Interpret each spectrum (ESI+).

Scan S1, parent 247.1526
- S (above 50% of base peak): 229.1402 [C12H21O4+ (H2O lost)]
- M (15-50%): 147.1170 [C11H15+],193.1219 [C12H17O2+ (3 H2O lost)],211.1358
- W (below 15%): 100.0541,104.9809 [C2HO5+],111.0444 [C6H7O2+],119.0886,123.1176 [C9H15+],139.1022,149.0296,158.0703,159.0966,166.1276,175.1078,189.0483,193.0919,194.1259,202.1101,221.0604,225.0382,241.0182
Assignment: Tentative composition C12H23O5+. This scan alone may not settle the call. Confidence 0.79. RT 3.5 min.

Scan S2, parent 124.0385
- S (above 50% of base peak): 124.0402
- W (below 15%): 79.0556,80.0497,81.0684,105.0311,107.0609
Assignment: C6H6NO2+; most likely C6H5NO2 as [M+H]+. No structure assigned. RT 3.0 min.

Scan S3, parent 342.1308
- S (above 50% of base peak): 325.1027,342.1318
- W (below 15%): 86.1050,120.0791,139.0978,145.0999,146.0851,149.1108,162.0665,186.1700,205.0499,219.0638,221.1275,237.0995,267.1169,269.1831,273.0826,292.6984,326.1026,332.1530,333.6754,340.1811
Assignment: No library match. Formula: undetermined. Losses from the precursor: NH3 to 325.1027, C6H12O6 to 162.0665. RT 3.2 min.

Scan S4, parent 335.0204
- S (above 50% of base peak): 255.0652 [C15H11O4+ (SO3 lost)],335.0197 [precursor]
- W (below 15%): 76.0415,117.1004,120.0779,136.0710,137.0219 [C7H5O3+],162.0911,172.0513,199.0756 [C13H11O2+],212.0587,218.1548,220.8850,222.0810,245.1034,255.1495,256.0630,281.1697,288.9455,302.6923,312.1440,324.1261
Assignment: Tentative composition C15H11O7S+. Confidence 0.58. RT 3.2 min.

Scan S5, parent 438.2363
- S (above 50% of base peak): 438.2399 [precursor]
- M (15-50%): 147.0424 [C9H7O2+],201.0539 [C12H9O3+],204.0990,292.2020
- W (below 15%): 86.0966 [C5H12N+],148.0473,173.1262 [C8H17N2O2+],201.1235 [C9H17N2O3+],203.1220,221.1287,256.0561 [C14H10NO4+],275.1767,291.0624,293.2062,298.0984,323.0858,324.0930 [C17H14N3O4+],421.1550,422.1621,435.6825,436.2355
Assignment: Likely Dicoumaroyl Spermidine, O=C(C=Cc1ccc(O)cc1)NCCCCNCCCNC(=O)C=Cc1ccc(O)cc1 or a close isomer (C25H31N3O4, [M+H]+). Confidence 0.75. RT 3.0 min.
Candidates for C25H31N3O4 [M+H]+, with the chance of each: 50% Dicoumaroyl Spermidine, O=C(C=Cc1ccc(O)cc1)NCCCCNCCCNC(=O)C=Cc1ccc(O)cc1 | 18% O=C1CC(c2ccc(O)cc2)NCCCN(C(=O)C=Cc2ccc(O)cc2)CCCCN1 | 32% none of these

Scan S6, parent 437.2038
- S (above 50% of base peak): 437.1996 [precursor]
- W (below 15%): 120.0790,141.0904 [C8H13O2+],144.0688,156.0753,210.0792,217.1408 [C11H21O4+],227.1455,237.1168,260.1944,265.1692,285.0509,306.1097 [C17H17NNaO3+],323.2980,339.1320,383.1835,387.1081,406.0049,417.1861,434.7225,434.7698,435.2344
Assignment: Tentative composition C23H30N2NaO5+. Another ion of the same compound would help confirm this. Confidence 0.68. RT 3.5 min.

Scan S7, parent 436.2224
- S (above 50% of base peak): 436.2213
- M (15-50%): 86.0961 [C5H12N+],185.1644 [C10H21N2O+],263.0686 [C17H11O3+],265.0807,348.1266,419.1935 [C25H27N2O4+ (NH3 lost)]
- W (below 15%): 116.0695 [C5H10NO2+],120.0797 [C8H10N+],130.0625,131.1196,147.0429 [C9H7O2+],225.1077,274.0928,290.0739,291.0667 [C18H11O4+],292.2013,341.2243,416.8534,420.2047,434.1256,434.2159
Assignment: Tentative composition C25H30N3O4+. This scan alone may not settle the call. Confidence 0.75. RT 3.0 min.

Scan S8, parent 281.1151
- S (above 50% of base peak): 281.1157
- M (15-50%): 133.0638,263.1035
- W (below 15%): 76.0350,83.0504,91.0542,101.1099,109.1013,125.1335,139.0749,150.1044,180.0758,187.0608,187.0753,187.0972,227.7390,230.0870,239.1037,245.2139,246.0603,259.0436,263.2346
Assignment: Tentative composition C18H17O3+. RT 3.3 min.

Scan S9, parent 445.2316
- S (above 50% of base peak): 445.2314 [precursor]
- M (15-50%): 137.0589 [C8H9O2+],250.1423 [C14H20NO3+],267.1678 [C14H23N2O3+]
- W (below 15%): 86.0988,122.0368,138.0603,179.0694 [C10H11O3+],235.1047,249.1585 [C14H21N2O2+],251.1450,268.1712,360.0988,360.9967,383.2397,391.1632,397.0301,398.0337,443.2447
Assignment: [M+H]+ of C24H32N2O6; best candidate, uncertain: JBIR-94, COc1cc(CCC(=O)NCCCCNC(=O)CCc2ccc(O)c(OC)c2)ccc1O. Likely class: Phenols. Confidence 0.66. RT 3.5 min.
Candidates for C24H32N2O6 [M+H]+, with the chance of each: 66% JBIR-94, COc1cc(CCC(=O)NCCCCNC(=O)CCc2ccc(O)c(OC)c2)ccc1O | 34% none of these

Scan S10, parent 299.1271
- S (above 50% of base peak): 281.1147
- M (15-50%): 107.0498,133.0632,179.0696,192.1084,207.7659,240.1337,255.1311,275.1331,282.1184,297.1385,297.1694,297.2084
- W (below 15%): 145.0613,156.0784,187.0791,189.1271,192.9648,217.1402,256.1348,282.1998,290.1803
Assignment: Tentative composition C18H19O4+. Some main peaks are unassigned, so the spectrum may be mixed. RT 3.3 min.

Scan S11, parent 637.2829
- S (above 50% of base peak): 452.2192,637.2880 [precursor]
- M (15-50%): 86.0984,164.0702 [C9H10NO2+],311.1361,312.1407,313.1538,337.1174,339.1303,453.2275,593.3009 [C32H41N4O7+ (CO2 lost)],619.2761 [C33H39N4O8+ (H2O lost)],620.2815
- W (below 15%): 207.0621,271.1459,287.1364,310.1263,313.1207,478.1942,496.2062,585.2958,621.3066
Assignment: C33H41N4O9+; most likely C33H40N4O9 as [M+H]+. No structure assigned. This scan alone may not settle the call. Confidence 0.87. RT 3.2 min.

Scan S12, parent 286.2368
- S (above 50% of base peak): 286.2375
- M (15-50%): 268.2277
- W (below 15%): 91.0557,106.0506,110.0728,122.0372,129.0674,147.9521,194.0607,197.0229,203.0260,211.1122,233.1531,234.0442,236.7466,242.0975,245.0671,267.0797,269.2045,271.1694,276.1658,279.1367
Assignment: Tentative composition C16H32NO3+. RT 3.5 min.

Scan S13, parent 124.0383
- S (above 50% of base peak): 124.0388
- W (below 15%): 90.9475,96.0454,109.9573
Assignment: Tentative composition C6H6NO2+. RT 3.5 min.

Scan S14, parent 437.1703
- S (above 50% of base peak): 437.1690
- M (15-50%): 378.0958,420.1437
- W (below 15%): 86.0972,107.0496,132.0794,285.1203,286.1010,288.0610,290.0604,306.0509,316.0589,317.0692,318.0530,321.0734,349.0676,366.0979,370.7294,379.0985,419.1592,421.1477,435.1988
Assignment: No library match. Candidate ion formulas, none certain: C24H25N2O6+ 0.59; C16H29N4O8S+ 0.21. Assuming C24H25N2O6+: assigned ions: 420.1437 C24H22NO6+, 419.1592 C24H23N2O5+, 378.0958 C21H16NO6+, 349.0676 C20H13O6+, 321.0734 C19H13O5+, 285.1203 C16H17N2O3+, 132.0794 C9H10N+, 107.0496 C7H7O+, 86.0972 C5H12N+. Losses from the precursor: NH3 to 420.1437, H2O to 419.1592, C3H9N to 378.0958. RT 3.6 min.

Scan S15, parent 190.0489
- S (above 50% of base peak): 162.0527 [C9H8NO2+ (CO lost)],190.0483 [precursor]
- M (15-50%): 144.0398
- W (below 15%): 97.1010,116.0527,118.0634 [C8H8N+ (C2O3 lost)],137.0122,149.9380,156.0529,175.0972,178.0573,183.1095
Assignment: C10H8NO3+; most likely C10H7NO3 as [M+H]+. No structure assigned. This scan alone may not settle the call. Confidence 0.92. RT 3.2 min.
Candidates for C10H7NO3 [M+H]+, with the chance of each: 28% Kynurenic acid, O=C(O)c1cc(=O)c2ccccc2[nH]1 | 8% 8-hydroxy-2-quinolinecarboxylic acid, O=C(O)c1ccc2cccc(O)c2n1 | 64% none of these

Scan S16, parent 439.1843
- S (above 50% of base peak): 439.1829 [precursor]
- M (15-50%): 201.0533 [C12H9O3+],256.0598 [C14H10NO4+],323.0902 [C19H15O5+]
- W (below 15%): 86.0968 [C5H12N+],116.0710 [C5H10NO2+],147.0439 [C9H7O2+],204.0977,213.1230 [C10H17N2O3+],237.0497 [C10H9N2O5+],263.0697 [C17H11O3+],274.1891,275.1613,291.0663,292.0719,298.1062 [C17H16NO4+],308.0583,313.1570 [C23H21O+],324.0939,422.1633,437.1558,437.2271
Assignment: Composition C24H27N2O6+; not identified further. This scan alone may not settle the call. Confidence 0.93. RT 3.0 min.

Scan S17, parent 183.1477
- S (above 50% of base peak): 156.1372 [C9H18NO+ (HCN lost)],183.1479 [precursor]
- M (15-50%): 141.9565,159.9676
- W (below 15%): 91.0552 [C7H7+ (C3H12N2O lost)],95.0863 [C7H11+ (C3H8N2O lost)],97.9677,113.9613,125.9837,131.9708,141.0626,142.9619,146.9781,147.9674,148.0532,150.0882,151.0783,165.0903,167.1055,176.9801,177.9079,178.9956
Assignment: C10H19N2O+; most likely C10H18N2O as [M+H]+. No structure assigned. Confidence 0.71. RT 3.5 min.

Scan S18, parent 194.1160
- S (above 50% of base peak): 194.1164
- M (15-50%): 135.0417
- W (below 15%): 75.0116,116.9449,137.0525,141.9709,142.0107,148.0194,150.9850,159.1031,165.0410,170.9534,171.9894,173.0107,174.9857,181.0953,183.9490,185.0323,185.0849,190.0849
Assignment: Tentative composition C11H16NO2+. This scan alone may not settle the call. RT 3.3 min.

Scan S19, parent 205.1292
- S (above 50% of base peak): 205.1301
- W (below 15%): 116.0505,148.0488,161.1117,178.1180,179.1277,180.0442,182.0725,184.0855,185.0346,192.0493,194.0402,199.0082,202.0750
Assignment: Tentative composition C10H18N2NaO+. This scan alone may not settle the call. RT 3.5 min.

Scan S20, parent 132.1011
- S (above 50% of base peak): 86.0968 [C5H12N+ (CH2O2 lost)],132.1015 [precursor]
- W (below 15%): 86.0347,87.1028,91.0280,104.0082,108.9112,115.9650
Assignment: [M+H]+ of C6H13NO2; a weak lead is Leucine, CC(C)CC(N)C(=O)O or something close to it. Likely class: Carboxylic acids and derivatives. Confidence 0.51. RT 3.5 min.
Candidates for C6H13NO2 [M+H]+, with the chance of each: 51% Leucine, CC(C)CC(N)C(=O)O | 7% Isoleucine, CCC(C)C(N)C(=O)O | 42% none of these

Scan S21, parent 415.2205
- S (above 50% of base peak): 415.2219 [precursor]
- M (15-50%): 137.0572 [C8H9O2+],220.1302 [C13H18NO2+],237.1554,250.1416 [C14H20NO3+],267.1696 [C14H23N2O3+],297.0765
- W (below 15%): 86.0963 [C5H12N+],120.0800 [C8H10N+],179.0342 [C9H7O4+],215.0821,221.1290,235.1231 [C16H15N2+],237.0691,245.1161 [C15H17O3+],251.1551 [C17H19N2+],299.0907 [C17H15O5+],348.2400,365.1467,406.4859,413.2420,413.2997
Assignment: C23H31N2O5+; most likely C23H30N2O5 as [M+H]+. No structure assigned. This scan alone may not settle the call. Confidence 0.93. RT 3.4 min.
Candidates for C23H30N2O5 [M+H]+, with the chance of each: 18% COc1cc(CCC(=O)NCCCCNC(=O)CCc2ccc(O)cc2)ccc1O (in silico) | 82% none of these

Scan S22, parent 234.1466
- S (above 50% of base peak): 201.1121,216.1366 [C14H18NO+ (H2O lost)]
- M (15-50%): 157.0890,172.0834,217.1481,234.1481 [precursor]
- W (below 15%): 105.0318 [C7H5O+],124.9894,133.1014 [C10H13+],134.0963 [C9H12N+],147.0345,154.0589,161.0710,172.1466,173.0808,174.0005,188.1046 [C12H14NO+ (C2H6O lost)],194.9182,201.1481,202.1156,210.0465,215.1250
Assignment: Tentative composition C14H20NO2+. Confidence 0.79. RT 3.2 min.

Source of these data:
Organism: Mus musculus
Instrument: maXis
Study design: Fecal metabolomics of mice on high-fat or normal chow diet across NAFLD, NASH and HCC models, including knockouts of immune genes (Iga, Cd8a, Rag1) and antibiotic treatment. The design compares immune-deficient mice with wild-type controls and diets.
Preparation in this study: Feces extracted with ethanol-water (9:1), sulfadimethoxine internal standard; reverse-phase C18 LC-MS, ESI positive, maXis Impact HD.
This injection: method: reverse phase C18, ESI positive, maXis Impact HD; strain: C57Bl/6; treatment: normal chow diet; extract: ethanol-water (9:1); antibiotics: none; material: feces; time: 6 months
Study: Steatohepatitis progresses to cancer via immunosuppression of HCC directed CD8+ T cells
